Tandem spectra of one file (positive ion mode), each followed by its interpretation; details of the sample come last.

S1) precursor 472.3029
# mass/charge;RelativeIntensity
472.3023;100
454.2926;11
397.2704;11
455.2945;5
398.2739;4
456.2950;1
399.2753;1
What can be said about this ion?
Tentatively glycodeoxycholic acid, CC(CCC(=O)NCC(=O)O)C1CCC2C3CCC4CC(O)CCC4(C)C3CC(O)C12C (C26H43NO5, [M+Na]+). Likely class: Steroids and steroid derivatives. Estimated probability 0.68. Elutes at 10.8 min.
Annotated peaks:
  397.2704: C24H38NaO3+ (C2H5NO2 lost)
  454.2926: C26H41NNaO4+ (H2O lost)
  472.3023: precursor
Ranked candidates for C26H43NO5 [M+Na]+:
  0.68 glycodeoxycholic acid, CC(CCC(=O)NCC(=O)O)C1CCC2C3CCC4CC(O)CCC4(C)C3CC(O)C12C
  0.04 Glycoursodeoxycholic acid, CC(CCC(=O)NCC(=O)O)C1CCC2C3C(O)CC4CC(O)CCC4(C)C3CCC12C
  0.04 Glycohyodeoxycholic acid, CC(CCC(=O)NCC(=O)O)C1CCC2C3CC(O)C4CC(O)CCC4(C)C3CCC12C
  0.24 other

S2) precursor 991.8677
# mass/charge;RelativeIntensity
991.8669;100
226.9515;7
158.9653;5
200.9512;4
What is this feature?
Reads as siloxane background ion. This scan alone may not settle the call. Estimated probability 0.93. Elutes at 15.1 min.

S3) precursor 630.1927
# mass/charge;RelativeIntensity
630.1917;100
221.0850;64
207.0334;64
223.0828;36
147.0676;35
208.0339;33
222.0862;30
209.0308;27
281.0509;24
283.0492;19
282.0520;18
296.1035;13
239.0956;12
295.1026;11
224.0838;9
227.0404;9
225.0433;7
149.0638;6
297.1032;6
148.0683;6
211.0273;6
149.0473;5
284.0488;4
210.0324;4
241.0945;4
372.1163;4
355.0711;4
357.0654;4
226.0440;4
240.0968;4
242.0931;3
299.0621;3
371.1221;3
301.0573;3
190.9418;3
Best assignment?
Reads as siloxane background ion. Estimated probability 0.95. Elutes at 15.3 min.

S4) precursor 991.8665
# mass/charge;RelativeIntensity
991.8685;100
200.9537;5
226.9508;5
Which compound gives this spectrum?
Reads as siloxane background ion. This scan alone may not settle the call. Estimated probability 0.93. Elutes at 14.8 min.

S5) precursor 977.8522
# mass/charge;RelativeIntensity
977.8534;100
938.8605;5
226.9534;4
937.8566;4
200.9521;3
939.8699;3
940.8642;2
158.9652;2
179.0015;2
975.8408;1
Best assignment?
Reads as siloxane background ion. This scan alone may not settle the call. Estimated probability 0.93. Elutes at 15.2 min.

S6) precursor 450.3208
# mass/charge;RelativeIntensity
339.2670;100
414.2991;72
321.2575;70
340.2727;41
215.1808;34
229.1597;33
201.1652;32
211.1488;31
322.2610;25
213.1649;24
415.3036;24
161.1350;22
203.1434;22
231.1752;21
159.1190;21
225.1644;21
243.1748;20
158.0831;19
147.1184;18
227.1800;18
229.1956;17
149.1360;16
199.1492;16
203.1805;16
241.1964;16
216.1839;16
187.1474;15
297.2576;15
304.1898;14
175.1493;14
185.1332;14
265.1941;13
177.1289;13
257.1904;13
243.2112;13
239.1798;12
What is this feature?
[M+H]+ of C26H43NO5, probably Glycoursodeoxycholic acid, CC(CCC(=O)NCC(=O)O)C1CCC2C3C(O)CC4CC(O)CCC4(C)C3CCC12C. Likely class: Steroids and steroid derivatives. Estimated probability 0.80. Elutes at 10.8 min.
Annotated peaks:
  147.1184: C11H15+
  158.0831: C7H12NO3+
  159.1190: C12H15+
  175.1493: C13H19+
  177.1289: C12H17O+
  185.1332: C14H17+
  187.1474: C14H19+
  199.1492: C15H19+
  201.1652: C15H21+
  203.1434: C14H19O+
  203.1805: C15H23+
  211.1488: C16H19+
  213.1649: C16H21+
  215.1808: C16H23+
  225.1644: C17H21+
  227.1800: C17H23+
  229.1597: C16H21O+
  229.1956: C17H25+
  231.1752: C16H23O+
  239.1798: C18H23+
  241.1964: C18H25+
  243.1748: C17H23O+
  243.2112: C18H27+
  257.1904: C18H25O+
  297.2576: C22H33+
  304.1898: C18H26NO3+
  321.2575: C24H33+
  339.2670: C24H35O+
  414.2991: C26H40NO3+ (2 H2O lost)
Ranked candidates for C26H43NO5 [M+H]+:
  0.80 Glycoursodeoxycholic acid, CC(CCC(=O)NCC(=O)O)C1CCC2C3C(O)CC4CC(O)CCC4(C)C3CCC12C
  0.03 glycodeoxycholic acid, CC(CCC(=O)NCC(=O)O)C1CCC2C3CCC4CC(O)CCC4(C)C3CC(O)C12C
  0.17 other

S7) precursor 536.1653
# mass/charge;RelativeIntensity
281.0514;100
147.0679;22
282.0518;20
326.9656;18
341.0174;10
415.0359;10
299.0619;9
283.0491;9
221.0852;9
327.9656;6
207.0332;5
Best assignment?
Reads as siloxane background ion. Estimated probability 0.95. Elutes at 13.9 min.

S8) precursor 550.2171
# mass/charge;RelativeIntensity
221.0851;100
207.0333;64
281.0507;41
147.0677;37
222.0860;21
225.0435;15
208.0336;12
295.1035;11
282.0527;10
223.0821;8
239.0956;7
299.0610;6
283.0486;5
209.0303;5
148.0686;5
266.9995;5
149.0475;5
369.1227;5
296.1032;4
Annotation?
Reads as siloxane background ion. Estimated probability 0.95. Elutes at 14.5 min.

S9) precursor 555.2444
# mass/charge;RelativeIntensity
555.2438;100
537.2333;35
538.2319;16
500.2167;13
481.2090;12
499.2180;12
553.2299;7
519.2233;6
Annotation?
Mass differences fit H2O to 537.2333, 2 H2O to 519.2233. No confident formula. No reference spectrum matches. Elutes at 8.5 min.

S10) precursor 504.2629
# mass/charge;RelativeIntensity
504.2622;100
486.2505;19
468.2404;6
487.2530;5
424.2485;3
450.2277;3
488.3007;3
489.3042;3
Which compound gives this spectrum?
Formula candidates: C27H38NO8+ (78% of fragment height). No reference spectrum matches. Elutes at 9.9 min.

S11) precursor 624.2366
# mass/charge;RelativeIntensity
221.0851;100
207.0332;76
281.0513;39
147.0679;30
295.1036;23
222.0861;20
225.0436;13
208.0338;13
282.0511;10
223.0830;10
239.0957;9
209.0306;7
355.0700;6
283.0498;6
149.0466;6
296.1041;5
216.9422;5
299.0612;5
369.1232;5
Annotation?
Reads as siloxane background ion. Estimated probability 0.95. Elutes at 15.3 min.

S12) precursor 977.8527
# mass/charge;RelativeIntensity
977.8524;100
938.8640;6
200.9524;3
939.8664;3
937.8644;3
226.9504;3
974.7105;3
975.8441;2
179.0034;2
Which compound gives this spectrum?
Reads as siloxane background ion. This scan alone may not settle the call. Estimated probability 0.93. Elutes at 14.3 min.

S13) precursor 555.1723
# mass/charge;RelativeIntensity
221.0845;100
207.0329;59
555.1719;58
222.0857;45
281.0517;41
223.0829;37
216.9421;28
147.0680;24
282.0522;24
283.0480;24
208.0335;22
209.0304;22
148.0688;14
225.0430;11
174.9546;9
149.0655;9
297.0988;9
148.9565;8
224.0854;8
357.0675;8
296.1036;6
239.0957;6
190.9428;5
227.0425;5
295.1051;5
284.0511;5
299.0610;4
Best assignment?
Reads as siloxane background ion. Estimated probability 0.95. Elutes at 14.5 min.

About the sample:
Source: Streptomyces
Instrument: Bruker maXis ESI Quadrupole TOF
Run details: extract: methanol, solid phase extraction; medium: YPM agar; material: agar culture extract
